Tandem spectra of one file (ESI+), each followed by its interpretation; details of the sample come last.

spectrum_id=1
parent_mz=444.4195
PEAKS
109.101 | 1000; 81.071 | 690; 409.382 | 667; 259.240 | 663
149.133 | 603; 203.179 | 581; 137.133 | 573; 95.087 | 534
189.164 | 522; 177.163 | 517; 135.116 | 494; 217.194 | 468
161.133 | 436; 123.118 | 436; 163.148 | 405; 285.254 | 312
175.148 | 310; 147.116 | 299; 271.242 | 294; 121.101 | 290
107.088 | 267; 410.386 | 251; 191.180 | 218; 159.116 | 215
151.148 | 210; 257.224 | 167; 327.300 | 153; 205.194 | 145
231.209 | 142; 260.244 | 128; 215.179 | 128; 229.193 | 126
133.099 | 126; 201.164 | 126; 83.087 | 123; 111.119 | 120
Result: Ion C30H54NO+, likely [M+NH4]+ of C30H50O; structure open. This scan alone may not settle the call. Estimated probability 0.89. Observed at 16.3 min.
Annotated peaks: m/z 81.071 C6H9+; m/z 83.087 C6H11+; m/z 109.101 C8H13+; m/z 121.101 C9H13+; m/z 123.118 C9H15+; m/z 133.099 C10H13+; m/z 135.116 C10H15+; m/z 137.133 C10H17+; m/z 147.116 C11H15+; m/z 149.133 C11H17+; m/z 151.148 C11H19+; m/z 159.116 C12H15+; m/z 161.133 C12H17+; m/z 163.148 C12H19+; m/z 175.148 C13H19+; m/z 177.163 C13H21+; m/z 189.164 C14H21+; m/z 191.180 C14H23+; m/z 201.164 C15H21+; m/z 203.179 C15H23+; m/z 205.194 C15H25+; m/z 215.179 C16H23+; m/z 217.194 C16H25+; m/z 229.193 C17H25+; m/z 231.209 C17H27+; m/z 257.224 C19H29+; m/z 259.240 C19H31+; m/z 271.242 C20H31+; m/z 409.382 C30H49+ (loss of H2O + NH3)
Possible structures (probability): 2,3-Oxidosqualene, CC(C)=CCCC(C)=CCCC(C)=CCCC=C(C)CCC=C(C)CCC1OC1(C)C as [M+NH4]+: 16%; C=CC(C)(O)CCC=C(C)CCC=C(C)CCC=C(C)CCC=C(C)CCC=C(C)C as [M+NH4]+: 3%; 12-hydroxysqualene, CC(C)=CCCC(C)=CCCC(C)=CCC(O)C=C(C)CCC=C(C)CCC=C(C)C as [M+NH4]+: 3%; CC(C)=CCCC(C)(O)C1CCC2(C)C1CCC1C3(C)CCC(N)C(C)(C)C3CCC12C as [M+H]+: 3%; not listed: 75%

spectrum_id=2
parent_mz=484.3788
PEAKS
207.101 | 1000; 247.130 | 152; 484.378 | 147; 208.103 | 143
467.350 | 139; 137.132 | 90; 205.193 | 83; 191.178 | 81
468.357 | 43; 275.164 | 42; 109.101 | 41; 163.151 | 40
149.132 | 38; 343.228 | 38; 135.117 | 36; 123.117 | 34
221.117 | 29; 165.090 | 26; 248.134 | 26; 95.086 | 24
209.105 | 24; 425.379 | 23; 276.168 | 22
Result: [M+NH4]+ of C31H46O3; a weak lead is CC(=O)Oc1c(C)c(C)c2c(c1C)CCC(C)(CCC=C(C)CCC=C(C)CCC=C(C)C)O2 or something close to it. Estimated probability 0.52. Observed at 16.4 min.
Annotated peaks: m/z 109.101 C8H13+; m/z 137.132 C10H17+; m/z 191.178 C14H23+; m/z 205.193 C15H25+; m/z 207.101 C12H15O3+; m/z 247.130 C15H19O3+; m/z 275.164 C17H23O3+; m/z 467.350 C31H47O3+ (loss of NH3); m/z 484.378 C31H50NO3+ (precursor)
Possible structures for C31H46O3 [M+NH4]+ (probability): CC(=O)Oc1c(C)c(C)c2c(c1C)CCC(C)(CCC=C(C)CCC=C(C)CCC=C(C)C)O2: 48%; CC(=O)Oc1c(C)c(C)c(O)c(CC=C(C)CCC=C(C)CCC=C(C)CCC=C(C)C)c1C: 5%; CC(C)=CCCC(C)=CCCC(C)=CCCC1(C)CCc2cc(OC(=O)C(C)C)cc(C)c2O1: 3%; not listed: 44%

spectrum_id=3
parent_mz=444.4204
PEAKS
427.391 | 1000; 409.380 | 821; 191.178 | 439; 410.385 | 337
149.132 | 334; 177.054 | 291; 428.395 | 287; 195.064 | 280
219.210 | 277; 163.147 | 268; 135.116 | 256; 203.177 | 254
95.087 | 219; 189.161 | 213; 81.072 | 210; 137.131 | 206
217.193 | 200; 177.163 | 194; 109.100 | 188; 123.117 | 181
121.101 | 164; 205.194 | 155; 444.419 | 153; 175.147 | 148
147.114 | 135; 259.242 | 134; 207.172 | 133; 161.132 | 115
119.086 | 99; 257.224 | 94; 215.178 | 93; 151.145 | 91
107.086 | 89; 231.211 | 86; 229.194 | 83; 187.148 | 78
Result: Ion C30H54NO+, likely [M+NH4]+ of C30H50O; structure open. This scan alone may not settle the call. Estimated probability 0.71. Observed at 16.7 min.
Annotated peaks: m/z 95.087 C7H11+; m/z 107.086 C8H11+; m/z 109.100 C8H13+; m/z 119.086 C9H11+; m/z 121.101 C9H13+; m/z 123.117 C9H15+; m/z 135.116 C10H15+; m/z 137.131 C10H17+; m/z 149.132 C11H17+; m/z 161.132 C12H17+; m/z 163.147 C12H19+; m/z 175.147 C13H19+; m/z 177.163 C13H21+; m/z 187.148 C14H19+; m/z 191.178 C14H23+; m/z 203.177 C15H23+; m/z 205.194 C15H25+; m/z 207.172 C14H23O+; m/z 215.178 C16H23+; m/z 217.193 C16H25+; m/z 219.210 C16H27+; m/z 229.194 C17H25+; m/z 231.211 C17H27+; m/z 257.224 C19H29+; m/z 259.242 C19H31+; m/z 409.380 C30H49+ (loss of H2O + NH3); m/z 427.391 C30H51O+ (loss of NH3); m/z 444.419 C30H54NO+ (precursor)

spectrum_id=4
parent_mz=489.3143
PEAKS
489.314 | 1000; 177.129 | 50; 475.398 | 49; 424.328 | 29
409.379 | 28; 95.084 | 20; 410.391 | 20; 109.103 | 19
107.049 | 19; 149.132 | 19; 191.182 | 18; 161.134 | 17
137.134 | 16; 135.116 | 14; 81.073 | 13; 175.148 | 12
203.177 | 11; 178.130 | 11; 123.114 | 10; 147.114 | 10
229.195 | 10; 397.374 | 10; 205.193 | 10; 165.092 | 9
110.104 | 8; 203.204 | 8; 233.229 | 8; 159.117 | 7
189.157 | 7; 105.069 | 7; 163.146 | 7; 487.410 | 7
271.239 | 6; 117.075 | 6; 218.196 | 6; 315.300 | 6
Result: Tentative composition C31H46KO2+. This ion alone may not settle the call. Estimated probability 0.57. Observed at 16.5 min.
Annotated peaks: m/z 95.084 C7H11+; m/z 105.069 C8H9+; m/z 107.049 C7H7O+; m/z 109.103 C8H13+; m/z 135.116 C10H15+; m/z 137.134 C10H17+; m/z 149.132 C11H17+; m/z 159.117 C12H15+; m/z 161.134 C12H17+; m/z 165.092 C10H13O2+; m/z 175.148 C13H19+; m/z 177.129 C12H17O+; m/z 203.177 C15H23+; m/z 205.193 C15H25+; m/z 229.195 C17H25+; m/z 271.239 C20H31+; m/z 489.314 C31H46KO2+ (precursor)

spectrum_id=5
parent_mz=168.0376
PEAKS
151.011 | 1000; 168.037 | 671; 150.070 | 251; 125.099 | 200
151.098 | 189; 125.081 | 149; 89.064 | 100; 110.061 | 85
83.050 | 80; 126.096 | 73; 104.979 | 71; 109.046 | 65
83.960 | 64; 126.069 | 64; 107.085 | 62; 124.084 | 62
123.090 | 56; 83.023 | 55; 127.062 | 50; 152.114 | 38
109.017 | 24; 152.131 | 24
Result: Neutral losses: NH3 to 151.011. By mass alone: 83.023 C3H3N2O+. No confident formula. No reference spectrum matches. Observed at 16.5 min.

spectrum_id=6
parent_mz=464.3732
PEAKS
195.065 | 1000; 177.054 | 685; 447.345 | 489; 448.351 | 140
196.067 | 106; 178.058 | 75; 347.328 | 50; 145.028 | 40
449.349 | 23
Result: [M+NH4]+ of C28H46O4; a weak lead is octadecyl (E)-3-(4-hydroxy-3-methoxyphenyl)prop-2-enoate, CCCCCCCCCCCCCCCCCCOC(=O)C=Cc1ccc(O)c(OC)c1 or something close to it. Likely class: Cinnamic acids and derivatives. Estimated probability 0.51. Observed at 16.7 min.
Annotated peaks: m/z 177.054 C10H9O3+; m/z 195.065 C10H11O4+; m/z 347.328 C24H43O+; m/z 447.345 C28H47O4+ (loss of NH3)
Possible structures for C28H46O4 [M+NH4]+ (probability): octadecyl (E)-3-(4-hydroxy-3-methoxyphenyl)prop-2-enoate, CCCCCCCCCCCCCCCCCCOC(=O)C=Cc1ccc(O)c(OC)c1: 23%; COc1cc(C=CC(=O)OCCCCCCCCCCCCCCCC(C)C)ccc1O: 8%; not listed: 69%

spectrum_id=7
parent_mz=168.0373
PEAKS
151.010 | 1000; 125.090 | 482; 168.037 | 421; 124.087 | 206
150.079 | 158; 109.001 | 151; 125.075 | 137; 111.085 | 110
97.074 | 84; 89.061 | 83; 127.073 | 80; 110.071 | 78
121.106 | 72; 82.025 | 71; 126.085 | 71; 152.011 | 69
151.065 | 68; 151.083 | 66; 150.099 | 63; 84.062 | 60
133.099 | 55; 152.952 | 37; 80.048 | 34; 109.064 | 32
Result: Neutral losses: NH3 to 151.010. No confident formula. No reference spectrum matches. Observed at 16.5 min.

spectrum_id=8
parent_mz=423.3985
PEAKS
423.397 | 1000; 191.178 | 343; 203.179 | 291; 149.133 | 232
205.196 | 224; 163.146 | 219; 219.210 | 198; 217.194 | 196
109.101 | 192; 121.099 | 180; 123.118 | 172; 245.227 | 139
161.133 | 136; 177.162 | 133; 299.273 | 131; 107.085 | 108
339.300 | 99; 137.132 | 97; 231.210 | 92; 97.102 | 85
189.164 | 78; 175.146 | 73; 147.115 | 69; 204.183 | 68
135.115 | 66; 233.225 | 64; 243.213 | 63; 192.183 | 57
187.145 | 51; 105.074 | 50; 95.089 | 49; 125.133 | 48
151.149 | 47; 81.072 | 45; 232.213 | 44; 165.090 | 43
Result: Tentative composition C31H51+. Estimated probability 0.61. Observed at 16.3 min.
Annotated peaks: m/z 97.102 C7H13+; m/z 107.085 C8H11+; m/z 109.101 C8H13+; m/z 121.099 C9H13+; m/z 123.118 C9H15+; m/z 125.133 C9H17+; m/z 135.115 C10H15+; m/z 137.132 C10H17+; m/z 147.115 C11H15+; m/z 149.133 C11H17+; m/z 151.149 C11H19+; m/z 161.133 C12H17+; m/z 163.146 C12H19+; m/z 177.162 C13H21+; m/z 189.164 C14H21+; m/z 191.178 C14H23+; m/z 203.179 C15H23+; m/z 205.196 C15H25+; m/z 217.194 C16H25+; m/z 219.210 C16H27+; m/z 231.210 C17H27+; m/z 233.225 C17H29+; m/z 243.213 C18H27+; m/z 245.227 C18H29+; m/z 299.273 C22H35+; m/z 339.300 C25H39+ (loss of C6H12); m/z 423.397 C31H51+ (precursor)

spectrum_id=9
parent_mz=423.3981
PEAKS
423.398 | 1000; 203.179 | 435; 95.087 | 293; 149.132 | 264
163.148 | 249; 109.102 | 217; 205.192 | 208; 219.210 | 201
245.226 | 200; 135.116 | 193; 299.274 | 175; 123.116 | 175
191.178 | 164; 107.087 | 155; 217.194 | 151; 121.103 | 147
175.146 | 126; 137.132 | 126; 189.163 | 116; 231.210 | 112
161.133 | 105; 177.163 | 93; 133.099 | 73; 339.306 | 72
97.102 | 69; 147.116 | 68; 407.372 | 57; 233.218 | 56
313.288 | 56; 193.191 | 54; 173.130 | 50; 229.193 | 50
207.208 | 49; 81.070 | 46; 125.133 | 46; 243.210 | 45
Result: Tentative composition C31H51+. Estimated probability 0.81. Observed at 16.3 min.
Annotated peaks: m/z 81.070 C6H9+; m/z 95.087 C7H11+; m/z 97.102 C7H13+; m/z 107.087 C8H11+; m/z 109.102 C8H13+; m/z 123.116 C9H15+; m/z 125.133 C9H17+; m/z 135.116 C10H15+; m/z 137.132 C10H17+; m/z 147.116 C11H15+; m/z 149.132 C11H17+; m/z 161.133 C12H17+; m/z 163.148 C12H19+; m/z 173.130 C13H17+; m/z 175.146 C13H19+; m/z 177.163 C13H21+; m/z 189.163 C14H21+; m/z 191.178 C14H23+; m/z 203.179 C15H23+; m/z 205.192 C15H25+; m/z 217.194 C16H25+; m/z 219.210 C16H27+; m/z 229.193 C17H25+; m/z 231.210 C17H27+; m/z 243.210 C18H27+; m/z 245.226 C18H29+; m/z 299.274 C22H35+; m/z 313.288 C23H37+; m/z 339.306 C25H39+ (loss of C6H12); m/z 423.398 C31H51+ (precursor)

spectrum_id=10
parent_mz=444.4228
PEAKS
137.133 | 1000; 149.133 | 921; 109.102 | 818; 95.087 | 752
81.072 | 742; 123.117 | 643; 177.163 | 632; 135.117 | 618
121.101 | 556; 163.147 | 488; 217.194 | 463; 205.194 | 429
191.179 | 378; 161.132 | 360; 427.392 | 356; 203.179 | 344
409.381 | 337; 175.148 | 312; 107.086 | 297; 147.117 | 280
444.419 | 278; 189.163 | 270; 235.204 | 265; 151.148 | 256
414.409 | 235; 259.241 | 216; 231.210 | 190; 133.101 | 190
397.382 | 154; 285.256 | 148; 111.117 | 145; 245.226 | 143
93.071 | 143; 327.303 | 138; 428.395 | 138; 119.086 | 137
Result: Composition C30H54NO+; not identified further. This scan alone may not settle the call. Estimated probability 0.98. Observed at 16.6 min.
Annotated peaks: m/z 93.071 C7H9+; m/z 95.087 C7H11+; m/z 107.086 C8H11+; m/z 109.102 C8H13+; m/z 111.117 C8H15+; m/z 119.086 C9H11+; m/z 121.101 C9H13+; m/z 123.117 C9H15+; m/z 133.101 C10H13+; m/z 135.117 C10H15+; m/z 137.133 C10H17+; m/z 147.117 C11H15+; m/z 149.133 C11H17+; m/z 151.148 C11H19+; m/z 161.132 C12H17+; m/z 163.147 C12H19+; m/z 175.148 C13H19+; m/z 177.163 C13H21+; m/z 189.163 C14H21+; m/z 191.179 C14H23+; m/z 203.179 C15H23+; m/z 205.194 C15H25+; m/z 217.194 C16H25+; m/z 231.210 C17H27+; m/z 235.204 C16H27O+; m/z 245.226 C18H29+; m/z 259.241 C19H31+; m/z 285.256 C21H33+; m/z 327.303 C24H39+; m/z 397.382 C29H49+ (loss of CH5NO); m/z 409.381 C30H49+ (loss of H2O + NH3); m/z 414.409 C29H52N+ (loss of CH2O); m/z 427.392 C30H51O+ (loss of NH3); m/z 444.419 C30H54NO+ (precursor)

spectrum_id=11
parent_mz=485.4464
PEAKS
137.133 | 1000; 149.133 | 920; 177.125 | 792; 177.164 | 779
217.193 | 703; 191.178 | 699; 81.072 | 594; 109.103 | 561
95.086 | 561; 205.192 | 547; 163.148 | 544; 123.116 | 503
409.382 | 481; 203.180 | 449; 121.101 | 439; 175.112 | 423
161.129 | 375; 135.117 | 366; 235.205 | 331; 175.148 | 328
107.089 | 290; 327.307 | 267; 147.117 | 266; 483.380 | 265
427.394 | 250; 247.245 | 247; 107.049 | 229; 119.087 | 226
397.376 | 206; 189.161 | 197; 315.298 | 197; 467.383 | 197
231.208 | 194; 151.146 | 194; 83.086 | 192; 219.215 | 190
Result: Tentative composition C32H57N2O+. This ion alone may not settle the call. Estimated probability 0.87. Observed at 16.6 min.
Annotated peaks: m/z 83.086 C6H11+; m/z 95.086 C7H11+; m/z 107.049 C7H7O+; m/z 109.103 C8H13+; m/z 119.087 C9H11+; m/z 121.101 C9H13+; m/z 123.116 C9H15+; m/z 135.117 C10H15+; m/z 137.133 C10H17+; m/z 147.117 C11H15+; m/z 149.133 C11H17+; m/z 151.146 C11H19+; m/z 163.148 C12H19+; m/z 175.112 C12H15O+; m/z 175.148 C13H19+; m/z 177.125 C12H17O+; m/z 177.164 C13H21+; m/z 189.161 C14H21+; m/z 191.178 C14H23+; m/z 203.180 C15H23+; m/z 217.193 C16H25+; m/z 231.208 C17H27+; m/z 235.205 C16H27O+; m/z 327.307 C24H39+; m/z 409.382 C30H49+ (loss of C2H8N2O); m/z 427.394 C30H51O+ (loss of C2H6N2)

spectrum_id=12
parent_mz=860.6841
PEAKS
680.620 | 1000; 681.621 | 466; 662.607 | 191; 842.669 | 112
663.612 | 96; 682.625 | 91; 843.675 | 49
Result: Tentatively the lipid HexCer 42:1;O5 (C48H93NO11, [M+H]+). Estimated probability 0.65. Observed at 16.7 min.
Annotated peaks: m/z 662.607 C42H80NO4+; m/z 663.612 C46H79O2+; m/z 680.620 C42H82NO5+; m/z 842.669 C48H92NO10+ (loss of H2O)

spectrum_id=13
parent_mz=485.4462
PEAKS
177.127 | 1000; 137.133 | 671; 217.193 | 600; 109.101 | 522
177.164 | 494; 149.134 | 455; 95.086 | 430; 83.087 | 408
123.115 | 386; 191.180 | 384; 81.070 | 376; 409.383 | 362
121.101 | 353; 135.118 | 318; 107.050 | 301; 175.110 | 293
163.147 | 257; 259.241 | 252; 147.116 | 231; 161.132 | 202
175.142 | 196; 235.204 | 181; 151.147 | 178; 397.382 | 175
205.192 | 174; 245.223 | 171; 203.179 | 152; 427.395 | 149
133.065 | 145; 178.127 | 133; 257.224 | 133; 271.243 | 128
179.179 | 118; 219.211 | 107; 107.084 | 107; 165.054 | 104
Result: Tentative composition C32H57N2O+. This ion alone may not settle the call. Estimated probability 0.80. Observed at 16.6 min.
Annotated peaks: m/z 81.070 C6H9+; m/z 95.086 C7H11+; m/z 107.050 C7H7O+; m/z 107.084 C8H11+; m/z 109.101 C8H13+; m/z 121.101 C9H13+; m/z 123.115 C9H15+; m/z 133.065 C9H9O+; m/z 135.118 C10H15+; m/z 137.133 C10H17+; m/z 147.116 C11H15+; m/z 149.134 C11H17+; m/z 151.147 C11H19+; m/z 161.132 C12H17+; m/z 163.147 C12H19+; m/z 175.110 C12H15O+; m/z 177.127 C12H17O+; m/z 177.164 C13H21+; m/z 179.179 C13H23+; m/z 191.180 C14H23+; m/z 203.179 C15H23+; m/z 205.192 C15H25+; m/z 217.193 C16H25+; m/z 219.211 C16H27+; m/z 235.204 C16H27O+; m/z 245.223 C18H29+; m/z 257.224 C19H29+; m/z 259.241 C19H31+; m/z 271.243 C20H31+; m/z 397.382 C29H49+ (loss of C3H8N2O); m/z 409.383 C30H49+ (loss of C2H8N2O); m/z 427.395 C30H51O+ (loss of C2H6N2)

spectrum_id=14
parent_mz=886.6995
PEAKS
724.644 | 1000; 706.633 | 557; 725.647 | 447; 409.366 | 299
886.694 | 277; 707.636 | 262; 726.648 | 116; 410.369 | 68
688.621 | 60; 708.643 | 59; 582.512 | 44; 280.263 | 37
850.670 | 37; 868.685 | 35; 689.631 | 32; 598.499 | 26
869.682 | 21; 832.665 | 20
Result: Likely the lipid HexCer 44:2;O5 (C50H95NO11, [M+H]+). This scan alone may not settle the call. Estimated probability 0.71. Observed at 16.6 min.
Annotated peaks: m/z 409.366 C26H49O3+; m/z 582.512 C35H68NO5+; m/z 688.621 C44H82NO4+; m/z 706.633 C44H84NO5+; m/z 708.643 C44H86NO5+; m/z 724.644 C44H86NO6+; m/z 886.694 C50H96NO11+ (precursor)

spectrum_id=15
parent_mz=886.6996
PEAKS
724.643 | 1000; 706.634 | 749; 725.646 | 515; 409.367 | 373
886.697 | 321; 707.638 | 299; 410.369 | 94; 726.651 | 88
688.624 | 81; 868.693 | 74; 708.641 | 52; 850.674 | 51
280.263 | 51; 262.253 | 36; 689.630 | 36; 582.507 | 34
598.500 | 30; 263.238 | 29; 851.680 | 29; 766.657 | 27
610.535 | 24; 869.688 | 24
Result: Likely the lipid HexCer 44:2;O5 (C50H95NO11, [M+H]+). This scan alone may not settle the call. Estimated probability 0.70. Observed at 16.6 min.
Annotated peaks: m/z 280.263 C18H34NO+; m/z 409.367 C26H49O3+; m/z 688.624 C44H82NO4+; m/z 706.634 C44H84NO5+; m/z 724.643 C44H86NO6+; m/z 725.646 C48H85O4+; m/z 850.674 C50H92NO9+ (loss of 2 H2O); m/z 868.693 C50H94NO10+ (loss of H2O); m/z 886.697 C50H96NO11+ (precursor)

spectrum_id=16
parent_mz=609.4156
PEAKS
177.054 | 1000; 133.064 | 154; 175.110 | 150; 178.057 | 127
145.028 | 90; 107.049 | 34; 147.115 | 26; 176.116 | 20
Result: Tentative composition C38H57O6+. Estimated probability 0.85. Observed at 16.6 min.
Annotated peaks: m/z 133.064 C9H9O+; m/z 145.028 C9H5O2+; m/z 175.110 C12H15O+; m/z 177.054 C10H9O3+

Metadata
Instrument: Maxis II q-TOF
Preparation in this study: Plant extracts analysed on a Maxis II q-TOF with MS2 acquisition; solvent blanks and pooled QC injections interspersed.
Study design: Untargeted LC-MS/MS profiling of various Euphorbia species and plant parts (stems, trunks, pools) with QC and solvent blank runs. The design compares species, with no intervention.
Run type: pooled QC
Title: Various plant parts
